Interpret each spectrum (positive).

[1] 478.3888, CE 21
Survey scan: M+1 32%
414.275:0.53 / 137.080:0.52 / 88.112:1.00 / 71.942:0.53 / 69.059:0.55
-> Tentative composition C29H52NO4+. Retention 25.2 min.

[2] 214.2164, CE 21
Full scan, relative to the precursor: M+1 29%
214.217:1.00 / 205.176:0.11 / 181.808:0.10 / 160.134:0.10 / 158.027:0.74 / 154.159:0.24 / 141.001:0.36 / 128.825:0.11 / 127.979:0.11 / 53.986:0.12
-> Tentative composition C13H28NO+. Retention 25.1 min.

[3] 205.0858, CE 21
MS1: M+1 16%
205.087:0.28 precursor / 149.023:1.00 C8H5O3+ (loss of C4H8) / 57.070:0.51 C4H9+ (loss of C8H4O3) / 55.956:0.32 / 50.946:0.30
-> Ion formula C12H13O3+; adduct and structure open. (p = 1.00). Retention 25.1 min.
Candidates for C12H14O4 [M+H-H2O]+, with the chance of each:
- 0.30 Diethyl phthalate, CCOC(=O)c1ccccc1C(=O)OCC
- 0.08 Monobutyl phthalate, CCCCOC(=O)c1ccccc1C(=O)O
- 0.62 not listed

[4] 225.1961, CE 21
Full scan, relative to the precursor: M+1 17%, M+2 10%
225.196:1.00 precursor / 151.097:0.02 / 123.932:0.02 / 102.128:0.04 C6H16N+ (loss of C7H9NO) / 100.112:0.06 C6H14N+ (loss of C7H11NO) / 84.889:0.02 / 73.017:0.02 / 70.905:0.02
-> [M+H]+ of C13H24N2O; best candidate, uncertain: Dicyclohexylurea, O=C(NC1CCCCC1)NC1CCCCC1. (p = 0.53). Retention 25.1 min.
Candidates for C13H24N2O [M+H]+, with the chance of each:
- 0.53 Dicyclohexylurea, O=C(NC1CCCCC1)NC1CCCCC1
- 0.47 not listed

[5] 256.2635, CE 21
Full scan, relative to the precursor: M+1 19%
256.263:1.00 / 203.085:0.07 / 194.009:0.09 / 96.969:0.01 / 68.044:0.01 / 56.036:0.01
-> Tentative composition C16H34NO+. Retention 25.1 min.

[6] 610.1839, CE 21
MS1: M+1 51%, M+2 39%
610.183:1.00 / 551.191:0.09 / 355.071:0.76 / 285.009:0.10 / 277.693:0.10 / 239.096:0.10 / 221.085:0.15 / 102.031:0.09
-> Reads as siloxane background ion. A better scan would help confirm this. (p = 0.93). Retention 25.1 min.

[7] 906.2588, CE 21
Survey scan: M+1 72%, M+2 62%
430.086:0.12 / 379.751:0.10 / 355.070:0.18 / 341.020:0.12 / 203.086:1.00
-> Reads as siloxane background ion. A better scan would help confirm this. (p = 0.93). Retention 25.2 min.

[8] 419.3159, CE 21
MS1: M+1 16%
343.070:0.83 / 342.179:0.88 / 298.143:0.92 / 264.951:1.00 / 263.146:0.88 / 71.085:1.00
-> Tentative composition C26H43O4+. A better scan would help confirm this. Much of the strong signal is not assigned to this ion. Retention 25.1 min.

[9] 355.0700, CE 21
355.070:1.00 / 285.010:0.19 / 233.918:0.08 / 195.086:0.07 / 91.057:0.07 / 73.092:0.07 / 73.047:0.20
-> Reads as siloxane background ion. (p = 0.95). Retention 25.1 min.

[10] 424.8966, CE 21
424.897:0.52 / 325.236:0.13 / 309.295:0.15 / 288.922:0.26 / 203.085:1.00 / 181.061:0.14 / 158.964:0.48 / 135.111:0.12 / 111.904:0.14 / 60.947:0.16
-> Reads as inorganic or metal-containing ion. A better scan would help confirm this. (p = 0.78). Retention 25.1 min.

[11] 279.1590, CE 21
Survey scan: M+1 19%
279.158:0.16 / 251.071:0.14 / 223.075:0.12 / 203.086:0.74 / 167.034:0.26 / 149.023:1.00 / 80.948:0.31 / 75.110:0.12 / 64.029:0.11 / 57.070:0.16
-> Ion formula C16H23O4+; adduct and structure open. A better scan would help confirm this. Retention 25.1 min.

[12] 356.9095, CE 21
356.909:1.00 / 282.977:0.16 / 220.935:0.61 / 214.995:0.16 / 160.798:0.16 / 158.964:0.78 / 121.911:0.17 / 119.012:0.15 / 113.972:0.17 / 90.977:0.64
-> Reads as inorganic or metal-containing ion. (p = 0.80). Retention 25.1 min.

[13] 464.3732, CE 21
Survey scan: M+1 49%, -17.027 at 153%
442.482:0.40 / 424.790:0.46 / 314.269:0.44 C18H36NO3+ (loss of C10H14O) / 74.096:1.00 C4H12N+
-> Tentative composition C28H50NO4+. (p = 0.62). Retention 25.1 min.

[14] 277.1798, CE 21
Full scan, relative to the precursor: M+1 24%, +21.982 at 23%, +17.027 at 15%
277.179:1.00 precursor / 235.169:0.10 C15H23O2+ (loss of C2H2O) / 230.115:0.04 / 57.087:0.04
-> Tentative composition C17H25O3+. (p = 0.89). Retention 25.2 min.

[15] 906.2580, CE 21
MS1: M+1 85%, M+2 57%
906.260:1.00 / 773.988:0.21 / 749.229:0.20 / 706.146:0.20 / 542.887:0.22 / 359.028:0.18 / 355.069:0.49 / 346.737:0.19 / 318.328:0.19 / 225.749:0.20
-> Reads as siloxane background ion. A better scan would help confirm this. (p = 0.93). Retention 25.1 min.

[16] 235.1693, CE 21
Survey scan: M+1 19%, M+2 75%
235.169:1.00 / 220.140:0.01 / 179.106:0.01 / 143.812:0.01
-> Tentative composition C15H23O2+. Retention 25.1 min.

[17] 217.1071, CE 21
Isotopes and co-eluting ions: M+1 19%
217.106:1.00 precursor / 200.979:0.06 / 188.872:0.05 / 173.081:0.20 C8H13O4+ (loss of C2H4O) / 160.866:0.07 / 155.070:0.25 C8H11O3+ (loss of C2H6O2) / 111.044:0.07 C6H7O2+ (loss of C4H10O3) / 106.999:0.06 / 71.975:0.06
-> Tentative composition C10H17O5+. A better scan would help confirm this. (p = 0.82). Retention 25.1 min.
Candidates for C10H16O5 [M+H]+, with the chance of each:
- 0.10 Lactone G (AA-DEG), O=C1CCCCC(=O)OCCOCCO1
- 0.90 not listed

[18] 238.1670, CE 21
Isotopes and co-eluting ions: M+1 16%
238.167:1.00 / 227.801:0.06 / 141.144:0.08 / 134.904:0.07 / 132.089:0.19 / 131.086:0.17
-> Ion formula C18H21+; adduct and structure open. The selected precursor is its M+1 isotope peak. Retention 25.1 min.

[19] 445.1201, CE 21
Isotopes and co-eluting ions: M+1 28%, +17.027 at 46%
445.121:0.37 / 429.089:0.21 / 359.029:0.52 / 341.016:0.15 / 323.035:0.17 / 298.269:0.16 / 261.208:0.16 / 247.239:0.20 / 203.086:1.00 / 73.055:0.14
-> Reads as siloxane background ion. (p = 0.95). Retention 25.1 min.

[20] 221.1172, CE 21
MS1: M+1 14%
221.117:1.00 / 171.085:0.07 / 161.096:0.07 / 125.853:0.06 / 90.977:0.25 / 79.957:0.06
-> Tentative composition C13H17O3+. Possibly formed in the source. Retention 25.1 min.

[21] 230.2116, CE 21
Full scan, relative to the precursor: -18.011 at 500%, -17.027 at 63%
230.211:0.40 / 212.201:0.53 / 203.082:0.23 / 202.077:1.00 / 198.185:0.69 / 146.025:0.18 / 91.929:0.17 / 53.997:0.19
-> Tentative composition C13H28NO2+. Retention 25.2 min.

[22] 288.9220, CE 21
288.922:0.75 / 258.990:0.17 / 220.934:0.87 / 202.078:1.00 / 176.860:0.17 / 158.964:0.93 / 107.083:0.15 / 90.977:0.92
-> Reads as inorganic or metal-containing ion. (p = 0.80). Retention 25.2 min.

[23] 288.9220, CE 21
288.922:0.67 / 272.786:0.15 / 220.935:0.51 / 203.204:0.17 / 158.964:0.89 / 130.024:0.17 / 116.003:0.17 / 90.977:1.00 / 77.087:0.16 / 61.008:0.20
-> Reads as inorganic or metal-containing ion. A better scan would help confirm this. (p = 0.78). Retention 25.0 min.

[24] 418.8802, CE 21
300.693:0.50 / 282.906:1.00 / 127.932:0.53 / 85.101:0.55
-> Reads as inorganic or metal-containing ion. (p = 0.65) The spectrum may be mixed. Retention 25.1 min.

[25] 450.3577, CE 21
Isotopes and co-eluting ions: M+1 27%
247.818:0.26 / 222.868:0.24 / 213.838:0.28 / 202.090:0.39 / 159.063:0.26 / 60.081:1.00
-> Tentative composition C27H48NO4+. Much of the strong signal is not assigned to this ion. Retention 25.1 min.

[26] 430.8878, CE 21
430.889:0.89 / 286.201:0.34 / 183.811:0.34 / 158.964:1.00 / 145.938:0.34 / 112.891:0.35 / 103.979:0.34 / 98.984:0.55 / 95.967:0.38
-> Reads as inorganic or metal-containing ion. (p = 0.65) The spectrum may be mixed. Retention 25.1 min.

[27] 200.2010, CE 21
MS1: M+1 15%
200.201:1.00 precursor / 140.143:0.25 C9H18N+ (loss of C3H8O) / 74.096:0.07 C4H12N+ (loss of C8H14O)
-> Ion C12H26NO+, likely [M+H]+ of C12H25NO; structure open. (p = 0.71). Retention 25.0 min.

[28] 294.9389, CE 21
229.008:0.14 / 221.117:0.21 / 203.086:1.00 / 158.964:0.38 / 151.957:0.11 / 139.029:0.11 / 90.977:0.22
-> Likely salt cluster ion: C4O4F6Na3+. (p = 0.96). Retention 25.1 min.

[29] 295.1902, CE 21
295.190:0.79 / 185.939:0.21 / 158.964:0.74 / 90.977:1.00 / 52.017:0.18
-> Tentative composition C17H27O4+. This ion alone may not settle the call. Much of the strong signal is not assigned to this ion. The spectrum may be mixed. Retention 25.1 min.

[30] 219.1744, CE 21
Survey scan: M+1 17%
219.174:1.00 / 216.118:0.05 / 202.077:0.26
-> Tentative composition C15H23O+. A better scan would help confirm this. Retention 25.2 min.

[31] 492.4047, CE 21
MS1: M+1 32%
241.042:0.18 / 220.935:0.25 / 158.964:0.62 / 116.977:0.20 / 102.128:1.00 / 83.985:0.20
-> Tentative composition C30H54NO4+. Retention 25.1 min.

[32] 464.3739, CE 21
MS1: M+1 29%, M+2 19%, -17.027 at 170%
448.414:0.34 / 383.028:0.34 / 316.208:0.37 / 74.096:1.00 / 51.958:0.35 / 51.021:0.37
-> Ion formula C28H50NO4+; adduct and structure open. A better scan would help confirm this. Much of the strong signal is not assigned to this ion. Retention 25.2 min.

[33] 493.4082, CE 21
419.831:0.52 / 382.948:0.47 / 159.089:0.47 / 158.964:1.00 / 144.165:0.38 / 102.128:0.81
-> Tentative composition C30H54NO4+. The selected precursor is its M+1 isotope peak. The spectrum may be mixed. Retention 25.1 min.

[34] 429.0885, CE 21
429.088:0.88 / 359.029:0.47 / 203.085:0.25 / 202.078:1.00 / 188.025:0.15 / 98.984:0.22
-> Reads as siloxane background ion. A better scan would help confirm this. (p = 0.93) The spectrum may be mixed. Retention 25.2 min.

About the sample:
Organism: Homo sapiens; human cytomegalovirus
Acquired on: Thermo Orbitrap Exploris 240
Dose: 100 ug/mL
Treatment: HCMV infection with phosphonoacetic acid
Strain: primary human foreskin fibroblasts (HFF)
Method: positive mode, reversed phase C18
Material: cultured primary fibroblast cells
Time: 72 hours post infection
Project: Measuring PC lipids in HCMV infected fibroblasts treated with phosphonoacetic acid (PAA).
